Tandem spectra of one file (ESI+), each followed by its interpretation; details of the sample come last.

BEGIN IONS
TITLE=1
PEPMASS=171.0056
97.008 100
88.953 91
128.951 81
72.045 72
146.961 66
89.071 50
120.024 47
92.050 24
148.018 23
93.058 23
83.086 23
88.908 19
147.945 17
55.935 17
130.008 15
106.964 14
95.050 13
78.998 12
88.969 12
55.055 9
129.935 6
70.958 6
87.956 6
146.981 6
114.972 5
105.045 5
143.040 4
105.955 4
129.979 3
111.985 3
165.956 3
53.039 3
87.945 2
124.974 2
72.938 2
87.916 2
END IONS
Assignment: Tentative composition C8H4NaO3+. This ion alone may not settle the call. Much of the strong signal is not assigned to this ion. The spectrum may be mixed. Retention 9.6 min. Energy setting: 50.

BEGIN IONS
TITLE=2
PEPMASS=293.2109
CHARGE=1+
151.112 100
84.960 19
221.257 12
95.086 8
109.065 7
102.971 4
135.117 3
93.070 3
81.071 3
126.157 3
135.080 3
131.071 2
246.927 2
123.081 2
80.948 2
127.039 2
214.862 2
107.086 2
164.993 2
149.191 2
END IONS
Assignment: Tentative composition C18H29O3+. Retention 9.7 min. Energy setting: 50.
Peak assignments: 95.086 C7H11+ | 109.065 C7H9O+ | 151.112 C10H15O+

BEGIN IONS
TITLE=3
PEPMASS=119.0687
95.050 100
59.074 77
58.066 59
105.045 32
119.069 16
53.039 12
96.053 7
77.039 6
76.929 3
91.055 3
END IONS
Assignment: Tentative composition C8H8N+. The selected precursor is its M+1 isotope peak. Retention 9.8 min. Energy setting: 50.

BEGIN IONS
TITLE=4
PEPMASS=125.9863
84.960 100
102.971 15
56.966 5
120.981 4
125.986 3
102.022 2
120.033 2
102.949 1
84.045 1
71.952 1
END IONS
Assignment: Likely calcium adduct ion: CaC3H4NO2+. Retention 9.8 min. Energy setting: 50.

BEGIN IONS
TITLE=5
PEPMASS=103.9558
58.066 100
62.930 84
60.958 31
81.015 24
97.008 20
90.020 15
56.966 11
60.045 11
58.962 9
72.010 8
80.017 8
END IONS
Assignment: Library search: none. No formula scored well. The spectrum may be mixed. Retention 9.7 min. Energy setting: 50.

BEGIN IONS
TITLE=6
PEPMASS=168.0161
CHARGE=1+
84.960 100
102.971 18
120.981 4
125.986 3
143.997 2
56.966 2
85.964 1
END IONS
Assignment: Likely inorganic or metal-containing ion. Retention 9.5 min. Energy setting: 50.

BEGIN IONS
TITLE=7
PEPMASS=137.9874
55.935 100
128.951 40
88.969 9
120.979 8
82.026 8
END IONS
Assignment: Likely inorganic or metal-containing ion. Retention 9.5 min. Energy setting: 50.

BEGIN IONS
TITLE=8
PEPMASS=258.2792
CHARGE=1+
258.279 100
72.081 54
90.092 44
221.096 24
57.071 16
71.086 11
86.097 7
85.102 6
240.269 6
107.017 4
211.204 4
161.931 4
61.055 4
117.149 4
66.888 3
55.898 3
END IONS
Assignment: Tentatively dodecyl-(2-hydroxyethyl)-dimethylazanium, CCCCCCCCCCCC[N+](C)(C)CCO or a related isomer (C16H36NO, [M]+). Likely class: Organonitrogen compounds. Retention 9.6 min. Energy setting: 50.
Peak assignments: 57.071 C4H9+ | 71.086 C5H11+ | 72.081 C4H10N+ | 85.102 C6H13+ | 86.097 C5H12N+ | 90.092 C4H12NO+ | 240.269 C16H34N+ loss of H2O | 258.279 C16H36NO+ precursor
Ranked candidates for C16H36NO [M]+: dodecyl-(2-hydroxyethyl)-dimethylazanium, CCCCCCCCCCCC[N+](C)(C)CCO, p=0.63 | other, p=0.37

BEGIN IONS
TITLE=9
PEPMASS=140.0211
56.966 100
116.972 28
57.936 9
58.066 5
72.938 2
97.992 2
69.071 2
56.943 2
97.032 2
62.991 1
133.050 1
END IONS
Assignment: Likely inorganic or metal-containing ion. Retention 9.6 min. Energy setting: 50.

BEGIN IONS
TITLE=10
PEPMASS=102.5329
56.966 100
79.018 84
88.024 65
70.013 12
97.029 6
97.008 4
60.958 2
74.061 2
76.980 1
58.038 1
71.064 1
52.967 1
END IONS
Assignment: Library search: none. No formula scored well. The spectrum may be mixed. Retention 9.8 min. Energy setting: 50.

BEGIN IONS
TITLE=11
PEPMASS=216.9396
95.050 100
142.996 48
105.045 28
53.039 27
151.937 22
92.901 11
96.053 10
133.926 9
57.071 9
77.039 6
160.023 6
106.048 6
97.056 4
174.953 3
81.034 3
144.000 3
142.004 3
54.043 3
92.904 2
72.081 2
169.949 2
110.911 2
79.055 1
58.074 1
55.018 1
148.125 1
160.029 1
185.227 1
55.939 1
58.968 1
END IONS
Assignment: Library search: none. No formula scored well. Retention 9.7 min. Energy setting: 50.

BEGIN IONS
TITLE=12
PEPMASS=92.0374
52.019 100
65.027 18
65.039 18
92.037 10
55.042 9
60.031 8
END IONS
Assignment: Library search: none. No formula scored well. Neutral losses: HCN to 65.027. Retention 9.7 min. Energy setting: 50.

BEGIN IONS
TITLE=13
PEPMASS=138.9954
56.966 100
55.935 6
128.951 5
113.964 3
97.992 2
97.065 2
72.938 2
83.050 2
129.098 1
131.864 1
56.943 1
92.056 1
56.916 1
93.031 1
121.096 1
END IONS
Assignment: Likely inorganic or metal-containing ion. The spectrum may be mixed. Retention 9.5 min. Energy setting: 50.

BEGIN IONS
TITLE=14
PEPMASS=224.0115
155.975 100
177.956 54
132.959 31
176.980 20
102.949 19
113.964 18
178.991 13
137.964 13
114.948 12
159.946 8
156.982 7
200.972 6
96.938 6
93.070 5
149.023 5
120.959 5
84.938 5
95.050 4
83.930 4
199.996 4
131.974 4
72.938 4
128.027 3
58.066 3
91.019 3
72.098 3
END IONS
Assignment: Likely inorganic or metal-containing ion. The spectrum may be mixed. Retention 9.5 min. Energy setting: 50.

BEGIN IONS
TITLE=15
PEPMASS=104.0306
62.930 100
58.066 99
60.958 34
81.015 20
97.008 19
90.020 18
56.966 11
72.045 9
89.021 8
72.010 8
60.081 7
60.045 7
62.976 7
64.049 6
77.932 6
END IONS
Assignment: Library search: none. No formula scored well. Retention 9.6 min. Energy setting: 50.

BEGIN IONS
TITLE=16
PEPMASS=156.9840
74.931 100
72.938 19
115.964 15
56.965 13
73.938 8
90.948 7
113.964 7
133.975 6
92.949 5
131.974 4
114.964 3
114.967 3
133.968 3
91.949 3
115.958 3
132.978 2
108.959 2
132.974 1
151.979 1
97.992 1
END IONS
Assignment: Likely inorganic or metal-containing ion. Retention 9.6 min. Energy setting: 50.

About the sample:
MS platform: Thermo Q Exactive HF hybrid Orbitrap
Study design: Particulate metabolites were measured in surface seawater near the Hawaiian coast during a volcanic eruption. Stations differ in impact from lava-driven upwelling, with one station inside a phytoplankton bloom and another oligotrophic. The study asks how community metabolism differs between them.
Sample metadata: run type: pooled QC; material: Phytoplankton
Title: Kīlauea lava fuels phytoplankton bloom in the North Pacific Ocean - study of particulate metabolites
